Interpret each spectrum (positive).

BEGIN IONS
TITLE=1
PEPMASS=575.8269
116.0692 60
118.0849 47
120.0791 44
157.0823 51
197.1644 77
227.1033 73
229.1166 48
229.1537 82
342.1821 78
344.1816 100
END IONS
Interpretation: Small ions: 118.0849 C5H12NO2+, 116.0692 C5H10NO2+. Retention 417 s.

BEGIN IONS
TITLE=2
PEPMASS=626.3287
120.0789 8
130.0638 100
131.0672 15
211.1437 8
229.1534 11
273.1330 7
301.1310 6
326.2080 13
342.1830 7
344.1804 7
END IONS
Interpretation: Ion C31H44N7O7+, likely [M+H]+ of C31H43N7O7; structure open. This scan alone may not settle the call. Retention 419 s.
Assigned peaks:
  m/z 120.0789 C8H10N+
  m/z 130.0638 C9H8N+
  m/z 229.1534 C11H21N2O3+
  m/z 301.1310 C20H17N2O+

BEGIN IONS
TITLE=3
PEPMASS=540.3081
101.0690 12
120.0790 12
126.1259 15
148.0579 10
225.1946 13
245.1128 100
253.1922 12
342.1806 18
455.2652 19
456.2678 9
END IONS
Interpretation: Small ions: 126.1259 C8H16N+, 101.0690 C4H9N2O+. Retention 436 s.

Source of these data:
Organisms in the study include: Xenorhabdus, Photorhabdus
Mass spectrometer: impact
Preparation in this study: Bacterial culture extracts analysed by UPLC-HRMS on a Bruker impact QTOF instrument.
Project: Xenorhabdus Photorhabdus GoetheUni
